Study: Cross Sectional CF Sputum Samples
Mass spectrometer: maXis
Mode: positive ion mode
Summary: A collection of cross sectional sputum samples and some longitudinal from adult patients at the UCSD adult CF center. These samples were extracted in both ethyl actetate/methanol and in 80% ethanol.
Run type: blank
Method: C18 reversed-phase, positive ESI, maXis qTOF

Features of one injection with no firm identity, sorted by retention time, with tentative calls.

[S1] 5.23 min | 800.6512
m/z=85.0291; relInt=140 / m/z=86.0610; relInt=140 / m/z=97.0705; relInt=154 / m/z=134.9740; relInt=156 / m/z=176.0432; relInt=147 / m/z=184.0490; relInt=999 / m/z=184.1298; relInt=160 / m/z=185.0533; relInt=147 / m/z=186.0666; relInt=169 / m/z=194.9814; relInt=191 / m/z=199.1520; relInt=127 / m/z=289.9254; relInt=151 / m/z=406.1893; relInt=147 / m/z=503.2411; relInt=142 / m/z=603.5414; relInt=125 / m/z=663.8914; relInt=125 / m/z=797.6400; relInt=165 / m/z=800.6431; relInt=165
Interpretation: Formula: undetermined. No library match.

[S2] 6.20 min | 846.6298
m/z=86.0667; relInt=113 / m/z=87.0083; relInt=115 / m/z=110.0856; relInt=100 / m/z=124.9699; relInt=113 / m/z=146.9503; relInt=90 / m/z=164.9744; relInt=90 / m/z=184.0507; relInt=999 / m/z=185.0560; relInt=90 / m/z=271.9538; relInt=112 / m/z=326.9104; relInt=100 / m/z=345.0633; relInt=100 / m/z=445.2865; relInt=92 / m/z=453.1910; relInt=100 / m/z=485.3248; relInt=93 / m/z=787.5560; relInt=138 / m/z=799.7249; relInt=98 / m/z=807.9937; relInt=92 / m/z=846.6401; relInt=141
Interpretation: Neutral losses: C3H9N to 787.5560. Formula: undetermined. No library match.

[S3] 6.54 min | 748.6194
m/z=91.9192; relInt=40 / m/z=95.1250; relInt=44 / m/z=124.9692; relInt=77 / m/z=145.0738; relInt=43 / m/z=184.0499; relInt=999 / m/z=185.0509; relInt=81 / m/z=186.0553; relInt=43 / m/z=249.1552; relInt=41 / m/z=309.2850; relInt=49 / m/z=361.3143; relInt=44 / m/z=385.2672; relInt=43 / m/z=589.5514; relInt=49; ann=C39H73O3+ / m/z=602.4288; relInt=40 / m/z=606.5325; relInt=42 / m/z=709.3768; relInt=300 / m/z=710.3814; relInt=105 / m/z=710.5151; relInt=68 / m/z=711.3764; relInt=103
Interpretation: Ion formula probably C42H87NO7P+. Likely class: Glycerophospholipids. Estimated probability 0.78.

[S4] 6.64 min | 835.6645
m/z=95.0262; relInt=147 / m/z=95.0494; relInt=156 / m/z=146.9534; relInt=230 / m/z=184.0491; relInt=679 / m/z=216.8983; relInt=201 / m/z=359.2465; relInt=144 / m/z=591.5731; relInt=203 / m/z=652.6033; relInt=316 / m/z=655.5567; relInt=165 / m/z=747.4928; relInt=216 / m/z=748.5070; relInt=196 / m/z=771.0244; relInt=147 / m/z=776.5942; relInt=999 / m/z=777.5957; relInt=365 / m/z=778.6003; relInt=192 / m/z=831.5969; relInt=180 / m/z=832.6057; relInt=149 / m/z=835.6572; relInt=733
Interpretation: Neutral losses: C3H9N to 776.5942. Formula: undetermined. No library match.

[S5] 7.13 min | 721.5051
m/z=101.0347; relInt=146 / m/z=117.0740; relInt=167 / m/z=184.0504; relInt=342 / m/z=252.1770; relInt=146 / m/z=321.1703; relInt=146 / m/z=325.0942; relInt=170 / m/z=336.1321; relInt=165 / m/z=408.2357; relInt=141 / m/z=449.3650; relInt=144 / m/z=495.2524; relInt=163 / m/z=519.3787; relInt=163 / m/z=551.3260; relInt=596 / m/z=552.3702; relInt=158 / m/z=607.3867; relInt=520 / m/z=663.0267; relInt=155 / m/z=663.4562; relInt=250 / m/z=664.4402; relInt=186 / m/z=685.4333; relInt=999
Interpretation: Ion formula probably C44H70N2O4P+. Another ion of the same compound would help confirm this.
